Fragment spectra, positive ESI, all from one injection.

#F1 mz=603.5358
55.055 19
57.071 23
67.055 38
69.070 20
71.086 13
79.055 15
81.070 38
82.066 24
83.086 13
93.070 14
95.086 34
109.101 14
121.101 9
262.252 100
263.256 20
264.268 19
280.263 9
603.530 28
Low-mass fragments fit 95.086 C7H11+, 82.066 C5H8N+, 81.070 C6H9+, 79.055 C6H7+, 69.070 C5H9+, 67.055 C5H7+, 57.071 C4H9+, 55.055 C4H7+. No formula scored well. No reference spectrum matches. Eluted at 4.9 min.

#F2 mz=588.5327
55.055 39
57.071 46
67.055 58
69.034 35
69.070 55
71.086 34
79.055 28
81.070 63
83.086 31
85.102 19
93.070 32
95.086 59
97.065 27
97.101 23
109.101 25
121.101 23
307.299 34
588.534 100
C36H71NNaO3+; most likely C36H71NO3 as [M+Na]+. No structure assigned. Estimated probability 0.75. Eluted at 4.8 min.

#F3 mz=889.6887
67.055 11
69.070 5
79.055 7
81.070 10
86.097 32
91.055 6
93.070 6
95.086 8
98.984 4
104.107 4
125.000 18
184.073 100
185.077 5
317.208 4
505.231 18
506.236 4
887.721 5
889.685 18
Low-mass fragments fit 95.086 C7H11+, 93.070 C7H9+, 91.055 C7H7+, 86.097 C5H12N+, 81.070 C6H9+, 79.055 C6H7+, 69.070 C5H9+, 67.055 C5H7+. No formula scored well. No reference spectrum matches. Eluted at 4.9 min.

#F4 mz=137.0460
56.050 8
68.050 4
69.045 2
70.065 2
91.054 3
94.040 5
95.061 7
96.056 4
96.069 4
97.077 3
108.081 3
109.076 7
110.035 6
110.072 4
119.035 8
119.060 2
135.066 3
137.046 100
Mass differences fit H2O to 119.035, HCN to 110.035, HNCO to 94.040. C5H5N4O+; most likely C5H4N4O as [M+H]+. No structure assigned. Eluted at 4.8 min.

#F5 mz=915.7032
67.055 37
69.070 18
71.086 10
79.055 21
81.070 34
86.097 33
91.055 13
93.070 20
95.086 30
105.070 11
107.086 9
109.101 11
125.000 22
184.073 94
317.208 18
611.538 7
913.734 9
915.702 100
Low-mass fragments fit 95.086 C7H11+, 93.070 C7H9+, 91.055 C7H7+, 86.097 C5H12N+, 81.070 C6H9+, 79.055 C6H7+, 69.070 C5H9+, 67.055 C5H7+. No formula scored well. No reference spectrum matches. Eluted at 4.8 min.

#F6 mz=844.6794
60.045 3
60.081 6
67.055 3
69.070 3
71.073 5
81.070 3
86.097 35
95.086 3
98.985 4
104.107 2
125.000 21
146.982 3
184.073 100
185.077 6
Low-mass fragments fit 86.097 C5H12N+, 60.081 C3H10N+. No formula scored well. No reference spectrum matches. Eluted at 4.9 min.

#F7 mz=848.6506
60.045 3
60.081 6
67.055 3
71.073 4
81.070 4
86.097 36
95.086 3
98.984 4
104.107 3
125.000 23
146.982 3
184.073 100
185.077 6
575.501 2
C50H91NO7P+; most likely C50H90NO7P as [M+H]+. No structure assigned. Estimated probability 0.87. Eluted at 4.8 min.

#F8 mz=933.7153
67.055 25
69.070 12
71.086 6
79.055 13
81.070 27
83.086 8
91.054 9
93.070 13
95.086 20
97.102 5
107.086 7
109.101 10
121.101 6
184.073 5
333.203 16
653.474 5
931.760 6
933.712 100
Low-mass fragments fit 109.101 C8H13+, 95.086 C7H11+, 93.070 C7H9+, 91.054 C7H7+, 81.070 C6H9+, 79.055 C6H7+, 69.070 C5H9+, 67.055 C5H7+. Commonly read as 91.054 (benzyl or tropylium), though other structures fit. No formula scored well. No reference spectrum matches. Eluted at 5.0 min.

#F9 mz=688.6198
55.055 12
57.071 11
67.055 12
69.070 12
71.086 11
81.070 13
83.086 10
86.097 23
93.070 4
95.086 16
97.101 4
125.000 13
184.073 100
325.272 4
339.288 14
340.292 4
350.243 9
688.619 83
Low-mass fragments fit 95.086 C7H11+, 86.097 C5H12N+, 81.070 C6H9+, 71.086 C5H11+, 69.070 C5H9+, 67.055 C5H7+, 57.071 C4H9+, 55.055 C4H7+. No formula scored well. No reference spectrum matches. Eluted at 4.9 min.

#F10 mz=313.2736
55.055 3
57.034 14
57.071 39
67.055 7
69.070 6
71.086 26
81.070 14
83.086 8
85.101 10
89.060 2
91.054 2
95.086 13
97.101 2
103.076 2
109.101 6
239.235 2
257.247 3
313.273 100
Tentatively the lipid MG 16:0 (C19H38O4, [M+H-H2O]+). Estimated probability 0.57. Eluted at 4.9 min.

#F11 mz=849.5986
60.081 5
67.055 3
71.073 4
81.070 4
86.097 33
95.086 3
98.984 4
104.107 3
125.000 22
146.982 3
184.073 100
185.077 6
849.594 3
Low-mass fragments fit 86.097 C5H12N+, 60.081 C3H10N+. No formula scored well. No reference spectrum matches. Eluted at 4.9 min.

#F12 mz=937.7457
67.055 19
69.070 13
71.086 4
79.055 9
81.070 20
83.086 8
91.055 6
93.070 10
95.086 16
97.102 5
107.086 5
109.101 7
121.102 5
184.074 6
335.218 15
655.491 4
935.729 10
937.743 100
Low-mass fragments fit 109.101 C8H13+, 95.086 C7H11+, 93.070 C7H9+, 83.086 C6H11+, 81.070 C6H9+, 79.055 C6H7+, 69.070 C5H9+, 67.055 C5H7+. No formula scored well. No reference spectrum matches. Eluted at 5.0 min.

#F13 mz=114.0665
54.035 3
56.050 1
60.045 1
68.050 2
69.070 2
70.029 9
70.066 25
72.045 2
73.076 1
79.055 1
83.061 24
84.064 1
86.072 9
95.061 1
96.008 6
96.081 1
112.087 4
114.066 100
Mass differences fit CO to 86.072. The ion is C4H8N3O+. Eluted at 4.9 min.

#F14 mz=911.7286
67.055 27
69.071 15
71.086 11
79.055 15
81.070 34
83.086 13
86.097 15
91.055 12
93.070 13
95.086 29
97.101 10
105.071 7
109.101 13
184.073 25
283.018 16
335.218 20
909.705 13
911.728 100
Low-mass fragments fit 109.101 C8H13+, 95.086 C7H11+, 93.070 C7H9+, 86.097 C5H12N+, 81.070 C6H9+, 79.055 C6H7+, 69.071 C5H9+, 67.055 C5H7+. No formula scored well. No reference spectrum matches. Eluted at 4.8 min.

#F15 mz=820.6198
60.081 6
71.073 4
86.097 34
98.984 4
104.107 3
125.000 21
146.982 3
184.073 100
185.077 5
Likely the lipid PC O-40:6 (C48H86NO7P, [M+H]+). Estimated probability 0.76. Eluted at 4.8 min.

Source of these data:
Organism: Mus musculus
Acquired on: Q Exactive Plus
Run details: treatment: benznidazole; time: 10 days of treatment; material: large intestine tissue; health: acute Chagas disease (T. cruzi infected); intestine segment position: A
Data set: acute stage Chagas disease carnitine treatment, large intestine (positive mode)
